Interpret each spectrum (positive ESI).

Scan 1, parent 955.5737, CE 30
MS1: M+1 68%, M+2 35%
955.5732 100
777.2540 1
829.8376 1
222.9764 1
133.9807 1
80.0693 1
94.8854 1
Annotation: Best ion formula, uncertain: C56H84KO10+. Another ion of the same compound would help confirm this. tR 4.0 min.

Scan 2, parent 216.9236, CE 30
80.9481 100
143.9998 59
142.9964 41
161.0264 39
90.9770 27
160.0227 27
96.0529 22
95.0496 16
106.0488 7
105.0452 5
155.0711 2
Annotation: Probably not a sample metabolite as such: salt cluster ion, C2O2ClF3Na3+. (p = 0.97) The spectrum may be mixed. tR 4.0 min.

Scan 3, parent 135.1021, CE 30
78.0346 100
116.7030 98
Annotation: Ion formula C6H15O3+; adduct and structure open. This scan alone may not settle the call. Much of the strong signal is not assigned to this ion. tR 3.6 min.

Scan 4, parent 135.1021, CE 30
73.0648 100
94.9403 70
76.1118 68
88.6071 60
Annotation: Ion formula C6H15O3+; adduct and structure open. This scan alone may not settle the call. Much of the strong signal is not assigned to this ion. tR 3.7 min.

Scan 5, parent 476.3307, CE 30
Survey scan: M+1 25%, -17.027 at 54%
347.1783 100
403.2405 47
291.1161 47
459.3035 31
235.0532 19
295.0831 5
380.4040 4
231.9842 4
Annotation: Tentatively bis(2,4-ditert-butylphenyl) hydrogen phosphite, CC(C)(C)c1ccc(OP(O)Oc2ccc(C(C)(C)C)cc2C(C)(C)C)c(C(C)(C)C)c1 (C28H43O3P, [M+NH4]+). Likely class: Benzene and substituted derivatives. (p = 0.56). tR 3.8 min.
Peaks: m/z 235.0532 C12H12O3P+; m/z 291.1161 C16H20O3P+; m/z 347.1783 C20H28O3P+; m/z 403.2405 C24H36O3P+; m/z 459.3035 C28H44O3P+
Candidates for C28H43O3P [M+NH4]+, with the chance of each: bis(2,4-ditert-butylphenyl) hydrogen phosphite, CC(C)(C)c1ccc(OP(O)Oc2ccc(C(C)(C)C)cc2C(C)(C)C)c(C(C)(C)C)c1 (56%); something else (44%)

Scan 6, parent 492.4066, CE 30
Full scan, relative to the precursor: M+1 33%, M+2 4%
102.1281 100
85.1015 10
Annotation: Best ion formula, uncertain: C30H54NO4+. (p = 0.69). tR 3.8 min.
Peaks: m/z 85.1015 C6H13+; m/z 102.1281 C6H16N+

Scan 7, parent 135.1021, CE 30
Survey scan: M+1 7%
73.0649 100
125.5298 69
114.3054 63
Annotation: Ion formula C6H15O3+; adduct and structure open. This scan alone may not settle the call. Much of the strong signal is not assigned to this ion. tR 4.0 min.

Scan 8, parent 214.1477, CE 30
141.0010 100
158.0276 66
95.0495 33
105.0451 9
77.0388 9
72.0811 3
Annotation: No formula scored well. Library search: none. The spectrum may be mixed. tR 3.8 min.

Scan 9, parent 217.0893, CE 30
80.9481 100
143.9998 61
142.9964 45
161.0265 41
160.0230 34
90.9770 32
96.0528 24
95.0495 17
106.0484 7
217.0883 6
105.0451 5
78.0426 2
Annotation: Neutral losses: C4H8 to 161.0265. By mass alone: 95.0495 C6H7O+. No formula scored well. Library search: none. tR 3.7 min.

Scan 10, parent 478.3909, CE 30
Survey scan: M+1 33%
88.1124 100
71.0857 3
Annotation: Best ion formula, uncertain: C29H52NO4+. (p = 0.74). tR 3.8 min.
Peaks: m/z 88.1124 C5H14N+

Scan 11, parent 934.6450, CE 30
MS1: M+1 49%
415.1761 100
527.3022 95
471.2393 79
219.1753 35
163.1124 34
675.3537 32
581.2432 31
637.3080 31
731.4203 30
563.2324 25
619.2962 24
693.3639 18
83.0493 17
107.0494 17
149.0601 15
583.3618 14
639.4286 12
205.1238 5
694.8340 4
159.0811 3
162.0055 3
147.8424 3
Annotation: [M+NH4]+ of C56H84O10, probably CC(C)(C)c1cc(CCC(=O)OCC(CO)(COC(=O)CCc2cc(C(C)(C)C)c(O)c(C(C)(C)C)c2)COC(=O)CCc2cc(C(C)(C)C)c(O)c(C(C)(C)C)c2)cc(C(C)(C)C)c1O. (p = 0.74). tR 4.0 min.
Peaks: m/z 83.0493 C5H7O+; m/z 107.0494 C7H7O+ hydroxybenzyl; m/z 149.0601 C9H9O2+; m/z 163.1124 C11H15O+; m/z 205.1238 C13H17O2+; m/z 219.1753 C15H23O+; m/z 415.1761 C23H27O7+; m/z 471.2393 C27H35O7+; m/z 527.3022 C31H43O7+; m/z 639.4286 C39H59O7+; m/z 693.3639 C40H53O10+
Candidates for C56H84O10 [M+NH4]+, with the chance of each: CC(C)(C)c1cc(CCC(=O)OCC(CO)(COC(=O)CCc2cc(C(C)(C)C)c(O)c(C(C)(C)C)c2)COC(=O)CCc2cc(C(C)(C)C)c(O)c(C(C)(C)C)c2)cc(C(C)(C)C)c1O (74%); something else (26%)

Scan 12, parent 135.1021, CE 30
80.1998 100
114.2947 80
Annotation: Ion formula C6H15O3+; adduct and structure open. This scan alone may not settle the call. Much of the strong signal is not assigned to this ion. tR 3.8 min.

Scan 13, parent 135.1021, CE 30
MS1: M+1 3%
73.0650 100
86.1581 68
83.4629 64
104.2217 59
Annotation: Ion formula C6H15O3+; adduct and structure open. This scan alone may not settle the call. Much of the strong signal is not assigned to this ion. tR 3.9 min.

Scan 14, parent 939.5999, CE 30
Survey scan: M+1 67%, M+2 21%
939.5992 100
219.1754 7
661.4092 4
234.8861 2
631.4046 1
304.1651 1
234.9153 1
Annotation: [M+Na]+ of C56H84O10, probably CC(C)(C)c1cc(CCC(=O)OCC(CO)(COC(=O)CCc2cc(C(C)(C)C)c(O)c(C(C)(C)C)c2)COC(=O)CCc2cc(C(C)(C)C)c(O)c(C(C)(C)C)c2)cc(C(C)(C)C)c1O. (p = 0.72). tR 4.0 min.
Peaks: m/z 219.1754 C15H23O+; m/z 304.1651 C16H25NaO4+•; m/z 661.4092 C39H58NaO7+; m/z 939.5992 precursor
Candidates for C56H84O10 [M+Na]+, with the chance of each: CC(C)(C)c1cc(CCC(=O)OCC(CO)(COC(=O)CCc2cc(C(C)(C)C)c(O)c(C(C)(C)C)c2)COC(=O)CCc2cc(C(C)(C)C)c(O)c(C(C)(C)C)c2)cc(C(C)(C)C)c1O (72%); something else (28%)

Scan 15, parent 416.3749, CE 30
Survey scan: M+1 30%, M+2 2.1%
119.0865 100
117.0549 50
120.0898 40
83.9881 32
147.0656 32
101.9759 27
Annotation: Best ion formula, uncertain: C24H50NO4+. Likely class: Fatty Acyls. This scan alone may not settle the call. (p = 0.77). tR 3.5 min.
Peaks: m/z 117.0549 C5H9O3+; m/z 119.0865 C9H11+; m/z 147.0656 C6H11O4+

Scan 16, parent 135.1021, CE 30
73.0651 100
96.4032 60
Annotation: C6H15O3+; most likely C6H14O3 as [M+H]+. No structure assigned. Likely class: Organooxygen compounds. This scan alone may not settle the call. (p = 0.79). tR 4.0 min.
Peaks: m/z 73.0651 C4H9O+
Candidates for C6H14O3 [M+H]+, with the chance of each: 2-(2-Ethoxyethoxy)ethanol, CCOCCOCCO (28%); something else (72%)

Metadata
Organism or sample type: Homo sapiens
Acquired on: Thermo Q Exactive Plus Orbitrap
Time: time point 20
Method: CSH, positive mode
Material: jejunum lumen supernatant
Run details: factor: Time point 20
Data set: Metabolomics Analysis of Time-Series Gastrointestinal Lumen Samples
